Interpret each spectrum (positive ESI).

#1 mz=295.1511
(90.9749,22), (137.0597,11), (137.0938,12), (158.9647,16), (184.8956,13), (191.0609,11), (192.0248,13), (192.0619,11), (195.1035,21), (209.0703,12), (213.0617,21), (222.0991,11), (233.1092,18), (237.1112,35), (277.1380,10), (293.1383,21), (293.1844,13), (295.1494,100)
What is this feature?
Ion formula probably C14H24NaO5+. A better scan would help confirm this. Retention 763 s.

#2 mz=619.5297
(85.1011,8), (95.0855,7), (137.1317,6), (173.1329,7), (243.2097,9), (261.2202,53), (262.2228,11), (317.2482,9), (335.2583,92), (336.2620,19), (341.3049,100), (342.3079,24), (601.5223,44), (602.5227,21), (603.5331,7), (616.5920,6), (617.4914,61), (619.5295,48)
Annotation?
Ion C39H71O5+, likely [M+H]+ of C39H70O5; structure open. Retention 760 s.

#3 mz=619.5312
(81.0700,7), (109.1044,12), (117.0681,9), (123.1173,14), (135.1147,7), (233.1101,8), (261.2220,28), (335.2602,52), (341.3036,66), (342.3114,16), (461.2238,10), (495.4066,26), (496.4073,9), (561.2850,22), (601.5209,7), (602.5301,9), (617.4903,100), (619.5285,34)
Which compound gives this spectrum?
Ion formula probably C39H71O5+. A better scan would help confirm this. Retention 758 s.

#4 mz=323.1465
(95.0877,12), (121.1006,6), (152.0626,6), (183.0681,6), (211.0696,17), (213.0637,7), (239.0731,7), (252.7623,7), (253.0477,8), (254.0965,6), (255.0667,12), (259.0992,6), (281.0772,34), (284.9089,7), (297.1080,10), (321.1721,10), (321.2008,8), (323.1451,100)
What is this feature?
Low-mass fragments fit 121.1006 C9H13+. Formula: undetermined. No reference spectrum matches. Retention 762 s.

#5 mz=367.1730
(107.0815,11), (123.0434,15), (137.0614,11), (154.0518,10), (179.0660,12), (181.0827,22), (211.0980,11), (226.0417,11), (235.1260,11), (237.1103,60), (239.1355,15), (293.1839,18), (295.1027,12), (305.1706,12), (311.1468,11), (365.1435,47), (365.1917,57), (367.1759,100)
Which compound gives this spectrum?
Low-mass fragments fit 123.0434 C7H7O2+, 107.0815 C3H11N2O2+. Formula: undetermined. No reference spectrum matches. Retention 757 s.

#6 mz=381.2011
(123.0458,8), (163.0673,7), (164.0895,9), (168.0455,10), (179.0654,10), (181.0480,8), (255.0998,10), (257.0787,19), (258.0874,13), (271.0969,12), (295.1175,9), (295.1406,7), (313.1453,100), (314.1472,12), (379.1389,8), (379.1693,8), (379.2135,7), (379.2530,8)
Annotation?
Ion formula probably C22H30NaO4+. A better scan would help confirm this. Retention 757 s.

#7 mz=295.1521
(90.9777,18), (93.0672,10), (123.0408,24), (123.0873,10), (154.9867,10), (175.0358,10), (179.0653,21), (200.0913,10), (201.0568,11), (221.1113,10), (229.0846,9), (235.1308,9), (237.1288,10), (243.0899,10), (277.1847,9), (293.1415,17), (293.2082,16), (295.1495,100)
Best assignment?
Ion formula probably C14H24NaO5+. A better scan would help confirm this. Retention 757 s.

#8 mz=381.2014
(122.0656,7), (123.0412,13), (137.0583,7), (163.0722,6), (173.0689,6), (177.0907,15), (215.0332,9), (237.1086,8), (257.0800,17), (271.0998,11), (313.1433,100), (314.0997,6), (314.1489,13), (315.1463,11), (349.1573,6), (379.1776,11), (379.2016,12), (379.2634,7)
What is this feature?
Ion formula probably C22H30NaO4+. A better scan would help confirm this. Retention 756 s.

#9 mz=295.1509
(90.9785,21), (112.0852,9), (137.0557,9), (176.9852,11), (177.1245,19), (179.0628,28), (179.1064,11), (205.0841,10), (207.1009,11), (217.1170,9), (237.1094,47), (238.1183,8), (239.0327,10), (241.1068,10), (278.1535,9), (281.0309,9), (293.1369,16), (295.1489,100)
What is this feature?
Ion formula probably C14H24NaO5+. Retention 762 s.

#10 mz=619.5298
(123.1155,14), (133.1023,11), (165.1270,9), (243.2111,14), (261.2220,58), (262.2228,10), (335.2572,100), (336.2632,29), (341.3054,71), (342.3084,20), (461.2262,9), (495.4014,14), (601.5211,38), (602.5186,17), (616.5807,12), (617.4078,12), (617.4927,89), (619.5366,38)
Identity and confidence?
Ion formula probably C39H71O5+. A better scan would help confirm this. Retention 761 s.

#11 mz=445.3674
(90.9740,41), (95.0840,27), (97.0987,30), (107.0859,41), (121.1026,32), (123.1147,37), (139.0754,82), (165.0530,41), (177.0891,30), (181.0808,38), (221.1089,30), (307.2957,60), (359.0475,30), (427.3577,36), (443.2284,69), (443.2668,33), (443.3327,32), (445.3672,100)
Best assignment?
Ion formula probably C29H49O3+. Much of the strong signal is not assigned to this ion. Retention 761 s.

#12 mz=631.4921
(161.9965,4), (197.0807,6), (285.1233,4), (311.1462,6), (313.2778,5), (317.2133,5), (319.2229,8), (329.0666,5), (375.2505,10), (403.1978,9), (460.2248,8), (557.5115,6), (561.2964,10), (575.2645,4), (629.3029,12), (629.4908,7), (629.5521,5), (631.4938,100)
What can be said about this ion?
Ion formula probably C39H67O6+. A better scan would help confirm this. Retention 764 s.

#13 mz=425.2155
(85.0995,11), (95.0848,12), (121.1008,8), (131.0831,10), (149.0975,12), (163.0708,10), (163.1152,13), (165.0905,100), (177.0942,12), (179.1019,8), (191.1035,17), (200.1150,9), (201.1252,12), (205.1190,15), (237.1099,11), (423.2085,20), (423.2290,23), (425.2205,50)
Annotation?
Low-mass fragments fit 121.1008 C9H13+, 95.0848 C7H11+. Formula: undetermined. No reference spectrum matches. Retention 758 s.

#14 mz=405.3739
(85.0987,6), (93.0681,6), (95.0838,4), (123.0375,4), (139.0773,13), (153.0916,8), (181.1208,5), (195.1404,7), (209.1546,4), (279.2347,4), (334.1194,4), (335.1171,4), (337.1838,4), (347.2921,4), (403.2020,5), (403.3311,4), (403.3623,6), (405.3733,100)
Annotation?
Ion formula probably C27H49O2+. A better scan would help confirm this. Retention 761 s.

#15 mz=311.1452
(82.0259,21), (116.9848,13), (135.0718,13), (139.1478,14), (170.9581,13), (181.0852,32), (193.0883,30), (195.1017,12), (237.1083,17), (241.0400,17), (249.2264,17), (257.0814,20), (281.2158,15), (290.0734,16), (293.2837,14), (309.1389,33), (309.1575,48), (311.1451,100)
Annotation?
Ion formula probably C14H24NaO6+. A better scan would help confirm this. Much of the strong signal is not assigned to this ion. Retention 756 s.

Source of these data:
Species: Citrus sinensis
Acquired on: maXis 4G
Preparation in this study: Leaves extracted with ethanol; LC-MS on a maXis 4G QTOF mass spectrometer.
Extract: ethanol
Material: leaf
Method: maXis 4G LC-MS
Dataset: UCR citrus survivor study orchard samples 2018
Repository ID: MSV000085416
